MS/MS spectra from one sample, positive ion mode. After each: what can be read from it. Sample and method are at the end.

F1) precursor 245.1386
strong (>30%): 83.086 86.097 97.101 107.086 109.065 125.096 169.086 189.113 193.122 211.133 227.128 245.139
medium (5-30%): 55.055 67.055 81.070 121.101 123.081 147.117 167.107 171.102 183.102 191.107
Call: Neutral losses: H2O to 227.128, 3 H2O to 191.107, C6H10O5 to 83.086. Small ions: 171.102 C9H15O3+, 125.096 C8H13O+, 123.081 C8H11O+, 121.101 C9H13+, 109.065 C7H9O+, 107.086 C8H11+, 97.101 C7H13+, 86.097 C5H12N+, 83.086 C6H11+, 81.070 C6H9+, 67.055 C5H7+, 55.055 C4H7+. Often a marker: 86.097 (leucine or isoleucine immonium); isomers are possible. Retention 2.9 min.

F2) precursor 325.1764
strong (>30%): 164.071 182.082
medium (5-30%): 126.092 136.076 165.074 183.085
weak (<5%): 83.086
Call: Best ion formula, uncertain: C16H25N2O5+. This ion alone may not settle the call. Confidence 0.73. Retention 2.9 min.
Peaks:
126.092: C7H12NO+
136.076: C8H10NO+
164.071: C9H10NO2+
182.082: C9H12NO3+

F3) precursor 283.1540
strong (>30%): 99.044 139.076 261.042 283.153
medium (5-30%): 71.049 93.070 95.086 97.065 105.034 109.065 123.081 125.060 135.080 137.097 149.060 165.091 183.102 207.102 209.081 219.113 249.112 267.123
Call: Neutral losses: C6H10O4 to 137.097. Small ions: 137.097 C9H13O+, 135.080 C9H11O+, 125.060 C7H9O2+, 123.081 C8H11O+, 109.065 C7H9O+, 99.044 C5H7O2+, 97.065 C6H9O+, 95.086 C7H11+, 93.070 C7H9+, 71.049 C4H7O+. Retention 3.0 min.

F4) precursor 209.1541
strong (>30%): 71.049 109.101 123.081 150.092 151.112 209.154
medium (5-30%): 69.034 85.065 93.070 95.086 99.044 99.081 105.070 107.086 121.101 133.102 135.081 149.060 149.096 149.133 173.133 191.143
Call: C13H21O2+; most likely C13H20O2 as [M+H]+. No structure assigned. Confidence 0.78. Retention 2.8 min.
Peaks:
69.034: C4H5O+
71.049: C4H7O+
85.065: C5H9O+
93.070: C7H9+
95.086: C7H11+
99.044: C5H7O2+
99.081: C6H11O+
105.070: C8H9+
107.086: C8H11+
109.101: C8H13+
121.101: C9H13+
123.081: C8H11O+
133.102: C10H13+
135.081: C9H11O+
149.096: C10H13O+
149.133: C11H17+
151.112: C10H15O+
173.133: C13H17+
191.143: C13H19O+
209.154: C13H21O2+ precursor
Possible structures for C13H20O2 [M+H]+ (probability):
CC(=O)C=CC12OC1(C)CCCC2(C)C 0.22
3,5,5-trimethyl-4-(3-oxobutyl)cyclohex-2-en-1-one, CC(=O)CCC1C(C)=CC(=O)CC1(C)C 0.09
other 0.69

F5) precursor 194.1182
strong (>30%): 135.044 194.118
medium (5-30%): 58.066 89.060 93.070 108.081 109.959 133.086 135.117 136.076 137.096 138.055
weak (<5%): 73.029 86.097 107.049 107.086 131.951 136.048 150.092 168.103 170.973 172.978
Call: Best ion formula, uncertain: C11H16NO2+. Confidence 0.89. Retention 3.3 min.
Peaks:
58.066: C3H8N+
73.029: C3H5O2+
86.097: C5H12N+
93.070: C7H9+
107.049: C7H7O+
107.086: C8H11+
108.081: C7H10N+
135.044: C8H7O2+
135.117: C10H15+
136.076: C8H10NO+
137.096: C9H13O+
138.055: C7H8NO2+
150.092: C9H12NO+
168.103: C9H14NO2+
194.118: C11H16NO2+ precursor

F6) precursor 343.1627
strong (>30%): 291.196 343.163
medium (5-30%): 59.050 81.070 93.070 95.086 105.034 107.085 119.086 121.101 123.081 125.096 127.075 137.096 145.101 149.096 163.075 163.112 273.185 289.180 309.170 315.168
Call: Best ion formula, uncertain: C17H24N2NaO4+. Confidence 0.51. Retention 3.4 min.
Peaks:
59.050: C3H7O+
81.070: C6H9+
93.070: C7H9+
95.086: C7H11+
105.034: C7H5O+
107.085: C8H11+
119.086: C9H11+
121.101: C9H13+
123.081: C8H11O+
125.096: C8H13O+
127.075: C7H11O2+
137.096: C9H13O+
145.101: C11H13+
149.096: C10H13O+
163.075: C10H11O2+
163.112: C11H15O+
315.168: C16H24N2NaO3+
343.163: C17H24N2NaO4+ precursor
Possible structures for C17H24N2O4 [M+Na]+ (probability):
COC(=O)C(Cc1ccccc1)NC(=O)C(CC(C)C)NC=O 0.18
other 0.82

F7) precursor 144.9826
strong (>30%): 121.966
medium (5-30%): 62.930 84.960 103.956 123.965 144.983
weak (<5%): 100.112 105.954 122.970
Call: Reads as inorganic or metal-containing ion. Confidence 0.80. Retention 3.2 min.

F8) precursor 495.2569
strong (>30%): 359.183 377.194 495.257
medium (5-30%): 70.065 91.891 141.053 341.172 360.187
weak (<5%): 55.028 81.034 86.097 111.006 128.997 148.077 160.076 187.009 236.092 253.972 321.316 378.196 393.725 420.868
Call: Small ions: 86.097 C5H12N+, 81.034 C5H5O+, 70.065 C4H8N+. Often a marker: 70.065 (proline immonium); isomers are possible. Retention 2.7 min.

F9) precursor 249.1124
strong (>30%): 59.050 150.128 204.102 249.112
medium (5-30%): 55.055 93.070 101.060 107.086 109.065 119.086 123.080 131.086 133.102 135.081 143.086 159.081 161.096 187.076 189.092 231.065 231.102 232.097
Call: C14H17O4+; most likely C14H16O4 as [M+H]+. No structure assigned. Confidence 0.84. Retention 2.8 min.
Peaks:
55.055: C4H7+
59.050: C3H7O+
93.070: C7H9+
101.060: C5H9O2+
107.086: C8H11+
109.065: C7H9O+
119.086: C9H11+
123.080: C8H11O+
131.086: C10H11+
133.102: C10H13+
135.081: C9H11O+
143.086: C11H11+
159.081: C11H11O+
161.096: C11H13O+
187.076: C12H11O2+
189.092: C12H13O2+
231.102: C14H15O3+
249.112: C14H17O4+ precursor
Possible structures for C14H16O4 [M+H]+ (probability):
Mycorradicin, CC(C=CC(=O)O)=CC=CC=C(C)C=CC(=O)O 0.07
Gelastatin B, CC=CC=CC=C1C=C(CCC(=O)O)C(=O)OC1 0.06
other 0.87

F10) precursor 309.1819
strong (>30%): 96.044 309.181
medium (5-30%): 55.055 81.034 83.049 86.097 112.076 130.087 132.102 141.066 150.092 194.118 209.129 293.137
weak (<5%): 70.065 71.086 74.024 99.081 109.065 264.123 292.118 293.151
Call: C16H25N2O4+; most likely C16H24N2O4 as [M+H]+. No structure assigned. This scan alone may not settle the call. Confidence 0.74. Retention 2.6 min.
Peaks:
55.055: C4H7+
70.065: C4H8N+
71.086: C5H11+
74.024: C2H4NO2+
81.034: C5H5O+
83.049: C5H7O+
86.097: C5H12N+
96.044: C5H6NO+
99.081: C6H11O+
109.065: C7H9O+
112.076: C6H10NO+
130.087: C6H12NO2+
132.102: C6H14NO2+
141.066: C6H9N2O2+
150.092: C9H12NO+
194.118: C11H16NO2+
209.129: C11H17N2O2+
264.123: C14H18NO4+
293.151: C15H21N2O4+
309.181: C16H25N2O4+ precursor

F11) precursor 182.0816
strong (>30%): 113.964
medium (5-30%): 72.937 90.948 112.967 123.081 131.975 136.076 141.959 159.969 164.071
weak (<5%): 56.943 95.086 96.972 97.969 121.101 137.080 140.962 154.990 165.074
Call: Best ion formula, uncertain: C9H12NO3+. Some main peaks are unassigned, so the spectrum may be mixed. Retention 3.1 min.

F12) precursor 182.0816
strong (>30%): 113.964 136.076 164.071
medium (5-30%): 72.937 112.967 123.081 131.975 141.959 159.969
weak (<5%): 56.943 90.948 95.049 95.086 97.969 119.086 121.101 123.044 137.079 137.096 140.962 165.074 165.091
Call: Best ion formula, uncertain: C9H12NO3+. Some main peaks are unassigned, so the spectrum may be mixed. Retention 2.7 min.

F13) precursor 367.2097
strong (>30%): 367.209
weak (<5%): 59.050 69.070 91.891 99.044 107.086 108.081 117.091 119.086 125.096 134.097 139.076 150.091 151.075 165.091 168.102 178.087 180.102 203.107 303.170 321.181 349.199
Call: Neutral losses: H2O to 349.199. Small ions: 150.091 C9H12NO+, 134.097 C9H12N+, 125.096 C8H13O+, 119.086 C9H11+, 117.091 C6H13O2+, 108.081 C7H10N+, 107.086 C8H11+, 99.044 C5H7O2+, 69.070 C5H9+, 59.050 C3H7O+. Retention 3.4 min.

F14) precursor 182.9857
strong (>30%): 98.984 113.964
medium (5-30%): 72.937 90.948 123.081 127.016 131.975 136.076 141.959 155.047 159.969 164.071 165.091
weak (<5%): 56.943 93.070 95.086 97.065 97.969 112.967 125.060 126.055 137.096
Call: Reads as inorganic or metal-containing ion. Confidence 0.80. Retention 3.1 min.

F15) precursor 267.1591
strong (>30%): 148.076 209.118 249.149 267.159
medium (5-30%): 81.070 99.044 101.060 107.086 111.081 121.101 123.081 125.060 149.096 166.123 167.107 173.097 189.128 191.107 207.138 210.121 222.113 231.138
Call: C15H23O4+; most likely C15H22O4 as [M+H]+. No structure assigned. Confidence 0.80. Retention 3.0 min.
Peaks:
81.070: C6H9+
99.044: C5H7O2+
101.060: C5H9O2+
107.086: C8H11+
111.081: C7H11O+
121.101: C9H13+
123.081: C8H11O+
125.060: C7H9O2+
149.096: C10H13O+
167.107: C10H15O2+
173.097: C12H13O+
189.128: C13H17O+
191.107: C12H15O2+
207.138: C13H19O2+
209.118: C12H17O3+
231.138: C15H19O2+
249.149: C15H21O3+
267.159: C15H23O4+ precursor

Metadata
Source: Homo sapiens
Acquired on: Q Exactive
Study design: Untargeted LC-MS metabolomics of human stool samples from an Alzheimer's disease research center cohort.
Material: stool
Title: U19 Stanford ADRC Samples
Tags: metabolomics, stool samples
MassIVE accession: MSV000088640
